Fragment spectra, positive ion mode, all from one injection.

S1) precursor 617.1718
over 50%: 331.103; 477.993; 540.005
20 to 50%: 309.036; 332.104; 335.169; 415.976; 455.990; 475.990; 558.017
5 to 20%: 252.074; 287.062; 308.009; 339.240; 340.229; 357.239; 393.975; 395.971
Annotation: Best ion formula, uncertain: C24H34NaO17+. A better scan would help confirm this. Observed at 84 s.

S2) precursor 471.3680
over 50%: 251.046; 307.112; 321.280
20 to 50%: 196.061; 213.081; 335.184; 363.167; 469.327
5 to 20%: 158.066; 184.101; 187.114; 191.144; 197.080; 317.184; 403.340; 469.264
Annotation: Best ion formula, uncertain: C27H51O6+. Observed at 494 s.

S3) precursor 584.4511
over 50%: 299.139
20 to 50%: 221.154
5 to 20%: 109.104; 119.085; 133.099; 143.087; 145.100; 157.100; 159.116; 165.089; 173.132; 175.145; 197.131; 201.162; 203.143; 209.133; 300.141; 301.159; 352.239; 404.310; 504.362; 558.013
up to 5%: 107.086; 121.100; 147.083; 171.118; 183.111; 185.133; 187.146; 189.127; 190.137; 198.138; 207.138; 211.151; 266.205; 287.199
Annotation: Best ion formula, uncertain: C40H58NO2+. A better scan would help confirm this. Estimated probability 0.76. Observed at 672 s.
Annotated peaks: 107.086 C8H11+; 119.085 C9H11+; 121.100 C9H13+; 143.087 C11H11+; 145.100 C11H13+; 157.100 C12H13+; 159.116 C12H15+; 171.118 C13H15+; 173.132 C13H17+; 185.133 C14H17+; 189.127 C13H17O+; 197.131 C15H17+; 201.162 C15H21+; 203.143 C14H19O+; 207.138 C13H19O2+; 209.133 C16H17+; 221.154 C14H21O2+; 287.199 C19H27O2+; 299.139 C22H19O+; 301.159 C22H21O+; 504.362 C37H46N+ loss of C3H12O2

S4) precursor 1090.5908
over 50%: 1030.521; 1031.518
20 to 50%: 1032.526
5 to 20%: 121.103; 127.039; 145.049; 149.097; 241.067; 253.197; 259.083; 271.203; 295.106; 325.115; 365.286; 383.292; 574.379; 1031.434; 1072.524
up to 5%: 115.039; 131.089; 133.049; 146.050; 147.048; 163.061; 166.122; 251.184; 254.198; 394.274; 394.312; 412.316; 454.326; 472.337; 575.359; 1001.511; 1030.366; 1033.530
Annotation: Best ion formula, uncertain: C55H89NNaO19+. Estimated probability 0.56. Observed at 137 s.
Annotated peaks: 115.039 C5H7O3+; 127.039 C6H7O3+; 145.049 C6H9O4+; 149.097 C10H13O+; 163.061 C6H11O5+; 253.197 C19H25+; 1031.518 C52H80NaO19+ loss of C3H9N

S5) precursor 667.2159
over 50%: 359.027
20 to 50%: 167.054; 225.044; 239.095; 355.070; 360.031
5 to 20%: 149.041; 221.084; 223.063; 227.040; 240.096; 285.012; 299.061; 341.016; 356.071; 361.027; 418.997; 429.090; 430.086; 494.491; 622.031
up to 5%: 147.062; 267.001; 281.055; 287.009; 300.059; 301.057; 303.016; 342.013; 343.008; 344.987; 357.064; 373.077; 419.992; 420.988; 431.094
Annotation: Likely siloxane background ion. Estimated probability 0.95. Observed at 754 s.

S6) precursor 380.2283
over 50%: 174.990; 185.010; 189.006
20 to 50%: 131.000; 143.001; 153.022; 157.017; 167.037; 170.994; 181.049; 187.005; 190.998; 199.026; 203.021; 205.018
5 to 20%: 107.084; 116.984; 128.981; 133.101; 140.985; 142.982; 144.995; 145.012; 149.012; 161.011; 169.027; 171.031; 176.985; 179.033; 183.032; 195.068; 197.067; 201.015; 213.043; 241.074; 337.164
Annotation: Likely metal adduct ion. Estimated probability 0.65. Observed at 616 s.

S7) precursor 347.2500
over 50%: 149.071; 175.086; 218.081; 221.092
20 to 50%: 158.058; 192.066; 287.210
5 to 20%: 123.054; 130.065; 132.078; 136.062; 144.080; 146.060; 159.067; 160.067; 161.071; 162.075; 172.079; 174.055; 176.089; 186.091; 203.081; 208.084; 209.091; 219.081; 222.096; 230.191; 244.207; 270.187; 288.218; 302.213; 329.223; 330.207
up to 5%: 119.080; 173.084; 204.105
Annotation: Probably not a sample metabolite as such: calcium adduct ion, CaC15H37N3O3+. Estimated probability 0.61. Observed at 225 s.

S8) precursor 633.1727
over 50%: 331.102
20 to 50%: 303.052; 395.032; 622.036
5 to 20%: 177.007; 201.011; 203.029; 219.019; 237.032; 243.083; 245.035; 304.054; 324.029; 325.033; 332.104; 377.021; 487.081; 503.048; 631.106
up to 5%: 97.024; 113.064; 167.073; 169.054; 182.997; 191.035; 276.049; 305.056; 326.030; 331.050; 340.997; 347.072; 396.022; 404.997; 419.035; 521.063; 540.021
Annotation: Best ion formula, uncertain: C28H34NaO15+. A better scan would help confirm this. Estimated probability 0.67. Observed at 58 s.
Annotated peaks: 487.081 C21H20NaO12+; 503.048 C20H16NaO14+
Ranked candidates for C28H34O15 [M+Na]+: Hesperidin, COc1ccc(C2CC(=O)c3c(O)cc(OC4OC(COC5OC(C)C(O)C(O)C5O)C(O)C(O)C4O)cc3O2)cc1O (0.15); not listed (0.85)

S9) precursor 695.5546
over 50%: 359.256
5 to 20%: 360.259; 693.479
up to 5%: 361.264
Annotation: Best ion formula, uncertain: C45H75O5+. Observed at 442 s.
Annotated peaks: 359.256 C23H35O3+

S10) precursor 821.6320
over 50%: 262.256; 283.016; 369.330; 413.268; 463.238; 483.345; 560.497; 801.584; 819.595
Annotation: Tentatively the lipid PC 36:1;O (C44H86NO9P, [M+NH4]+). A better scan would help confirm this. Estimated probability 0.66. Observed at 716 s.
Annotated peaks: 262.256 C18H32N+; 483.345 C24H52O7P+

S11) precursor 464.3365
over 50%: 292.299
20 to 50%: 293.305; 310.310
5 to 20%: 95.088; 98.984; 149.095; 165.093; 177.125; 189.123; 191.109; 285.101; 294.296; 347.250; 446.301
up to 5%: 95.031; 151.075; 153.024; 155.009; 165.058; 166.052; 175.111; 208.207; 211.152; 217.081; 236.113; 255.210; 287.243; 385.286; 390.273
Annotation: Best ion formula, uncertain: C27H46NO5+. The call may need more than this one scan. Estimated probability 0.66. Observed at 375 s.
Annotated peaks: 149.095 C10H13O+; 151.075 C9H11O2+; 175.111 C12H15O+; 191.109 C12H15O2+; 208.207 C14H26N+; 292.299 C20H38N+; 310.310 C20H40NO+

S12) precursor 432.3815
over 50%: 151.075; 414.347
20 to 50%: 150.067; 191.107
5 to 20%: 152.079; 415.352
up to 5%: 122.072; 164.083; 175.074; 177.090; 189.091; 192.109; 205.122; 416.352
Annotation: Composition C28H50NO2+; not identified further. A better scan would help confirm this. Estimated probability 0.91. Observed at 635 s.
Annotated peaks: 151.075 C9H11O2+; 191.107 C12H15O2+

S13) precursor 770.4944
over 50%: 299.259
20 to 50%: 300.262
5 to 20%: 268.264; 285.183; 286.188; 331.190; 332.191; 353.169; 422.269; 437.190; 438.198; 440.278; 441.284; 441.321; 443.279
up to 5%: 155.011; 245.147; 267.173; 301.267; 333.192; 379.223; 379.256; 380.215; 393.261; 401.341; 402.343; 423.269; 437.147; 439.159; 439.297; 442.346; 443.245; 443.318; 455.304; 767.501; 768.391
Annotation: Best ion formula, uncertain: C41H73NO10P+. Estimated probability 0.63. Observed at 301 s.
Annotated peaks: 268.264 C17H34NO+; 299.259 C18H35O3+; 401.341 C27H45O2+; 437.190 C19H34O9P+; 440.278 C20H43NO7P+; 441.321 C25H45O6+; 455.304 C25H43O7+

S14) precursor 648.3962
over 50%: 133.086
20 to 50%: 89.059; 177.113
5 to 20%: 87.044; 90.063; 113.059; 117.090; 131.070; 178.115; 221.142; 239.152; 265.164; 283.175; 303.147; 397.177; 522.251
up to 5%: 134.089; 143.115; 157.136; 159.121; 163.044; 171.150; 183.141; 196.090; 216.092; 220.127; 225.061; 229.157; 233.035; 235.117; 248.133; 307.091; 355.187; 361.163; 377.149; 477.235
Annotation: Best ion formula, uncertain: C32H58NO12+. Estimated probability 0.52. Observed at 149 s.
Annotated peaks: 87.044 C4H7O2+; 89.059 C4H9O2+; 113.059 C6H9O2+; 117.090 C6H13O2+; 131.070 C6H11O3+; 133.086 C6H13O3+; 177.113 C8H17O4+; 265.164 C12H25O6+; 283.175 C12H27O7+; 355.187 C22H27O4+; 522.251 C23H40NO12+

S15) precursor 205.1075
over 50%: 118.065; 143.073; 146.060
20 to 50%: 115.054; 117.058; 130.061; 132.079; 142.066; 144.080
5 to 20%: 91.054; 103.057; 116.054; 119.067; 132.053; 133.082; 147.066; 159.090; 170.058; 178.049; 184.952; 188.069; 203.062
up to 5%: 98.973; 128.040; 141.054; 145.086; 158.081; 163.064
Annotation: Probably not a sample metabolite as such: calcium adduct ion, CaC6H19N3O2+. Estimated probability 0.71. Observed at 36 s.

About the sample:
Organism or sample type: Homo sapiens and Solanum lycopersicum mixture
Mass spectrometer: maXis
Material: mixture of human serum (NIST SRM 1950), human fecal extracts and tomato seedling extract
Extract: 70/30 methanol/water, SPE Oasis HLB
Serum percent: 20
Dataset: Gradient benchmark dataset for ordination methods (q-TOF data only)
